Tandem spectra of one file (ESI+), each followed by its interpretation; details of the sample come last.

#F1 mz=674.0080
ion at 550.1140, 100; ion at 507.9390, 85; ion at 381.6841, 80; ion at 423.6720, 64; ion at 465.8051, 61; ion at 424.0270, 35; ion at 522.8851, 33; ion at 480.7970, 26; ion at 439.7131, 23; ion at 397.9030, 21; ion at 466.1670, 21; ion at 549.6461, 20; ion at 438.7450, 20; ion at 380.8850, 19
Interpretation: Likely inorganic or metal-containing ion. RT 34.0 min.

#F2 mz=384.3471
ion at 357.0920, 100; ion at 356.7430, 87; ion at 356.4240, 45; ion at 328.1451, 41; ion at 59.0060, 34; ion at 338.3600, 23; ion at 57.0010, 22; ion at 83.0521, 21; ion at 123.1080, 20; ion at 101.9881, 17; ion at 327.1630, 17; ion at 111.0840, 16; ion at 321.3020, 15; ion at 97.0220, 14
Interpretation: Best ion formula, uncertain: C23H46NO3+. Some main peaks are unassigned, so the spectrum may be mixed. RT 34.0 min.

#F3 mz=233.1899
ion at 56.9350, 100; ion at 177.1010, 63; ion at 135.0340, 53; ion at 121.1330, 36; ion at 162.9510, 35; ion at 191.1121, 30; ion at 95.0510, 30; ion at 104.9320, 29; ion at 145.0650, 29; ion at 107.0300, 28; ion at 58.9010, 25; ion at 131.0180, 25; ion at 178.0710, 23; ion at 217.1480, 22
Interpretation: Best ion formula, uncertain: C16H25O+. Some main peaks are unassigned, so the spectrum may be mixed. RT 34.0 min.

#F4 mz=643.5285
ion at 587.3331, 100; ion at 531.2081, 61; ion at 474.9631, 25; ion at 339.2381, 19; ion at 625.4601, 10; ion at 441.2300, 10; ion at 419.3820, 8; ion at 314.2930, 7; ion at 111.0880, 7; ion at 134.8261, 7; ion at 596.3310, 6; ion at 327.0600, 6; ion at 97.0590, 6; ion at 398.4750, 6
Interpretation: Best ion formula, uncertain: C39H72NaO5+. Another ion of the same compound would help confirm this. RT 34.0 min.

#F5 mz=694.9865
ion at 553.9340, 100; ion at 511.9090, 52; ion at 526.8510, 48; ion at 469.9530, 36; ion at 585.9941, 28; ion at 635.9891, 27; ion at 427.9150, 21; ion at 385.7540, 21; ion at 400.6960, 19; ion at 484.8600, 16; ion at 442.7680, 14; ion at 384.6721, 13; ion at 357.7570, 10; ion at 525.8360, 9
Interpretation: Likely inorganic or metal-containing ion. RT 34.0 min.

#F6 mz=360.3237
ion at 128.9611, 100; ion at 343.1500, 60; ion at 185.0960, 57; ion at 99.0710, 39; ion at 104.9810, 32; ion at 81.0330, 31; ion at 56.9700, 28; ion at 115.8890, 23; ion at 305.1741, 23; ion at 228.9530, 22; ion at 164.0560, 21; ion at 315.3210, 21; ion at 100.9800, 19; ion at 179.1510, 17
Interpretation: Unassigned. RT 34.0 min.

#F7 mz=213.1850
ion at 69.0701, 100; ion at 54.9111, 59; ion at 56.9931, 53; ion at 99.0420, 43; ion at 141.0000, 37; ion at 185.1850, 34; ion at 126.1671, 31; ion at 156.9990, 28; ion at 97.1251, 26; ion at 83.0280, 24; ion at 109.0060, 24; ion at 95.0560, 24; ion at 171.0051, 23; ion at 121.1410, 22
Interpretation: Best ion formula, uncertain: C13H25O2+. Some main peaks are unassigned, so the spectrum may be mixed. RT 34.0 min.

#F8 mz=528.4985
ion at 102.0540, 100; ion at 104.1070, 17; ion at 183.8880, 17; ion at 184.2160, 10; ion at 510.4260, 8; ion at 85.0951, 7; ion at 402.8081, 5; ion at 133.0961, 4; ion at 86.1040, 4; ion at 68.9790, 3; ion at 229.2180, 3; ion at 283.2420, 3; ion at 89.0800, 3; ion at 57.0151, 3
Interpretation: Best ion formula, uncertain: C32H66NO4+. RT 34.0 min.

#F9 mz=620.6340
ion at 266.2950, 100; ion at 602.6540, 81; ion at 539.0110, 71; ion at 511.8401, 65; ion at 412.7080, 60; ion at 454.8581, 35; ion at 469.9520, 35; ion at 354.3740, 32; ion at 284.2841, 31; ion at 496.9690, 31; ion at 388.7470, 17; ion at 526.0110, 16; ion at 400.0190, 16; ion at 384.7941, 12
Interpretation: Best ion formula, uncertain: C41H82NO2+. Some main peaks are unassigned, so the spectrum may be mixed. RT 34.0 min.

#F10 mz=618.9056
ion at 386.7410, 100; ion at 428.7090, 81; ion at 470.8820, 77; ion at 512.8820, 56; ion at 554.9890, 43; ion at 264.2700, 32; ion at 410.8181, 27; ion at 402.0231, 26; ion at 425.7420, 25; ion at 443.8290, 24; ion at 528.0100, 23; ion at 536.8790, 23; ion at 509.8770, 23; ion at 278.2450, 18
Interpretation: Likely inorganic or metal-containing ion. RT 34.0 min.

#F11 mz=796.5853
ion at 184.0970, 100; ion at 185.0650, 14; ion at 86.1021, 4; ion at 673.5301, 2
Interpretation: A weak lead: PE 40:4, C45H82NO8P, [M+H]+. RT 34.0 min.
Peaks:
184.0970 = C9H14NO3+

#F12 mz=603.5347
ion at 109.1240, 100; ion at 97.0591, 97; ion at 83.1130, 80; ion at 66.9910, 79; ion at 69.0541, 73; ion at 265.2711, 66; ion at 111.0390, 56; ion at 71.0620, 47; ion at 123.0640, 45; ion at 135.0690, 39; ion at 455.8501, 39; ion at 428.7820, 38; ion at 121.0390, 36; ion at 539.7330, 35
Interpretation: Best ion formula, uncertain: C39H71O4+. A better scan would help confirm this. RT 34.0 min.

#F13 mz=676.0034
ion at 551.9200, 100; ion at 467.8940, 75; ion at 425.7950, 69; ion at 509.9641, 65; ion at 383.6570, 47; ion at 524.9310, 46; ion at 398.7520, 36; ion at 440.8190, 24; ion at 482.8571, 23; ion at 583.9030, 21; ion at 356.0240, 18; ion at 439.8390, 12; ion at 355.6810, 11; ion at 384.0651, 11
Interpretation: Likely inorganic or metal-containing ion. RT 34.0 min.

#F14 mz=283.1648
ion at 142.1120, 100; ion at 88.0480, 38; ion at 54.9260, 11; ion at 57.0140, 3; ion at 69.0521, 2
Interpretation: Best ion formula, uncertain: C14H23N2O4+. A better scan would help confirm this. Some main peaks are unassigned, so the spectrum may be mixed. RT 34.0 min.

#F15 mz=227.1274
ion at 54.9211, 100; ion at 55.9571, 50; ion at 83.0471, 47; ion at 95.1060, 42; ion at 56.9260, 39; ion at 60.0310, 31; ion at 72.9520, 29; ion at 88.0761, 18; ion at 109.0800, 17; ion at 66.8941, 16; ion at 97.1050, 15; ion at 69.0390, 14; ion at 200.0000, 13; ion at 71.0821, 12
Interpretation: Best ion formula, uncertain: C12H19O4+. A better scan would help confirm this. Some main peaks are unassigned, so the spectrum may be mixed. RT 34.0 min.

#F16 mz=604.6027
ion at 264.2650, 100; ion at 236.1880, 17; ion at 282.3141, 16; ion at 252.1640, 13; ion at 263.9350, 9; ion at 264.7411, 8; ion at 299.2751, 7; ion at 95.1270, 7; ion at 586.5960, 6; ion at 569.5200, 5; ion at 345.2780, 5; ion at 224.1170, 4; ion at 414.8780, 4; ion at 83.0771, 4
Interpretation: Best ion formula, uncertain: C40H78NO2+. Some main peaks are unassigned, so the spectrum may be mixed. RT 34.0 min.

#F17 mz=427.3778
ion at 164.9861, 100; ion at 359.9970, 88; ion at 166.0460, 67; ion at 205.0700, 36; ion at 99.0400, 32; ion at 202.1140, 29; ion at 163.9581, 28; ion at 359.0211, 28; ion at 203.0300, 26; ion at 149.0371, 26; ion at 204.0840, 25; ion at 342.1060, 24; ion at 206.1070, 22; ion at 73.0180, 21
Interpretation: Best ion formula, uncertain: C26H51O4+. Some main peaks are unassigned, so the spectrum may be mixed. RT 34.0 min.

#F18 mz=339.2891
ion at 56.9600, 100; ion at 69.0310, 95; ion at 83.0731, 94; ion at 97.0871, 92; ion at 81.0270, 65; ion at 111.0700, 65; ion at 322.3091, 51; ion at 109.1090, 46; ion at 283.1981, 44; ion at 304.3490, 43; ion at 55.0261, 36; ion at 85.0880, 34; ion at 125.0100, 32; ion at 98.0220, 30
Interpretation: No annotation. RT 34.1 min.

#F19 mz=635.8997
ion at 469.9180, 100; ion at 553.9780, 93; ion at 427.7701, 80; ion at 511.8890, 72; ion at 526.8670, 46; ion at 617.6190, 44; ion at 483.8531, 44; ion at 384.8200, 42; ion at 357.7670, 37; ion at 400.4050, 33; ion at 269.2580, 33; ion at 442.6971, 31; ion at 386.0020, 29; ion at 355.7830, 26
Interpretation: Likely inorganic or metal-containing ion. RT 34.1 min.

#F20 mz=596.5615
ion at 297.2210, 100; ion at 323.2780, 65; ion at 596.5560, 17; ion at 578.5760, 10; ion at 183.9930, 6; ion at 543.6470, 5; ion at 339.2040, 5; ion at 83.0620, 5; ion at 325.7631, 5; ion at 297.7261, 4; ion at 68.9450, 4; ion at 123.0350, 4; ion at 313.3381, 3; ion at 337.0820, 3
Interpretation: Best ion formula, uncertain: C37H74NO4+. RT 34.1 min.

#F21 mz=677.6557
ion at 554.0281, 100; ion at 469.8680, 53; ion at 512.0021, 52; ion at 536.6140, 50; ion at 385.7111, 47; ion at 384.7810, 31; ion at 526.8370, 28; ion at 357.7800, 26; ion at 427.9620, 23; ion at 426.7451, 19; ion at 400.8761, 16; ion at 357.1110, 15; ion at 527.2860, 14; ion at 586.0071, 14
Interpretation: Likely inorganic or metal-containing ion. RT 34.1 min.

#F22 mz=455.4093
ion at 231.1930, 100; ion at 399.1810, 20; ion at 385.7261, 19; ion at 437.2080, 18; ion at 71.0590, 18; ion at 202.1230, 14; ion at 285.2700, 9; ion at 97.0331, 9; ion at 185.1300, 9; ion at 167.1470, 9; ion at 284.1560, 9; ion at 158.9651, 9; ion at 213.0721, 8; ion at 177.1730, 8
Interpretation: Best ion formula, uncertain: C28H55O4+. A better scan would help confirm this. Some main peaks are unassigned, so the spectrum may be mixed. RT 34.1 min.

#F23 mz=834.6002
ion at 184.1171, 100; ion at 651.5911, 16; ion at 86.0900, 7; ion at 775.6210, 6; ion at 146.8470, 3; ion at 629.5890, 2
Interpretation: Best ion formula, uncertain: C48H85NO8P+. A better scan would help confirm this. Some main peaks are unassigned, so the spectrum may be mixed. RT 34.1 min.

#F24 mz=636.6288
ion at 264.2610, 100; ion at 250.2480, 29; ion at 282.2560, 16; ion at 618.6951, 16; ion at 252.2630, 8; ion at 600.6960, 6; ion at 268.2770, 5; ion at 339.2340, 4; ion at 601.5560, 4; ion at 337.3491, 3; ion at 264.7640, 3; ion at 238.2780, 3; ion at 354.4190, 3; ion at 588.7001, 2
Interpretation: Best ion formula, uncertain: C41H82NO3+. Some main peaks are unassigned, so the spectrum may be mixed. RT 34.1 min.

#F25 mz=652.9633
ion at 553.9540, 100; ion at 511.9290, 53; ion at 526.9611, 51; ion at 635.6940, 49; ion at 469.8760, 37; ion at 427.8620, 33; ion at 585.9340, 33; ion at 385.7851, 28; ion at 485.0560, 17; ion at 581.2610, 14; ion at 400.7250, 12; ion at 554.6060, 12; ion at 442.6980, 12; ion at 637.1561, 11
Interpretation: Likely inorganic or metal-containing ion. RT 34.1 min.

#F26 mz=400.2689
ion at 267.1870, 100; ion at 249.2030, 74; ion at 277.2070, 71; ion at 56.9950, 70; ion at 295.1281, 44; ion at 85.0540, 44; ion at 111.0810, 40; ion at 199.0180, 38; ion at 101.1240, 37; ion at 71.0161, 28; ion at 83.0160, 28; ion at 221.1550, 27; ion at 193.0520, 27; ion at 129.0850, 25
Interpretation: Best ion formula, uncertain: C21H38NO6+. A better scan would help confirm this. Some main peaks are unassigned, so the spectrum may be mixed. RT 34.1 min.

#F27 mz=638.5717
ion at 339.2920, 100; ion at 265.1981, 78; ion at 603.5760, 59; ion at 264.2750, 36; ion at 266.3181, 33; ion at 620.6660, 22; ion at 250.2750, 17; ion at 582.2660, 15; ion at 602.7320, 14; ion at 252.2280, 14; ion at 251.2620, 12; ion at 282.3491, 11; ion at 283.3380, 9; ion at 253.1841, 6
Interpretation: Best ion formula, uncertain: C39H76NO5+. Some main peaks are unassigned, so the spectrum may be mixed. RT 34.1 min.

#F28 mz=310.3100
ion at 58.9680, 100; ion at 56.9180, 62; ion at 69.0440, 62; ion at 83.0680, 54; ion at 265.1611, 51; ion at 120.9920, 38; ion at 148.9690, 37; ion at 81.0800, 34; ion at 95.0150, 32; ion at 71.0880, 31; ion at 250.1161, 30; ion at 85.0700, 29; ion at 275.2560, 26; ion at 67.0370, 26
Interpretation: Best ion formula, uncertain: C20H40NO+. A better scan would help confirm this. Some main peaks are unassigned, so the spectrum may be mixed. RT 34.1 min.

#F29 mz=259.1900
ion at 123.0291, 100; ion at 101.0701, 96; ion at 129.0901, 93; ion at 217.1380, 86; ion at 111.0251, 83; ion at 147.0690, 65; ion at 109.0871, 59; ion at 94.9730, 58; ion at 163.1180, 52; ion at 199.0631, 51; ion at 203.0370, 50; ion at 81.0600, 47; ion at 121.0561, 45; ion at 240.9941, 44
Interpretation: Not annotated. RT 34.1 min.

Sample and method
Organism or sample type: Homo sapiens
Acquired on: Orbitrap Eclipse
Method: MS/MS in quadrupole linear ion trap
Material: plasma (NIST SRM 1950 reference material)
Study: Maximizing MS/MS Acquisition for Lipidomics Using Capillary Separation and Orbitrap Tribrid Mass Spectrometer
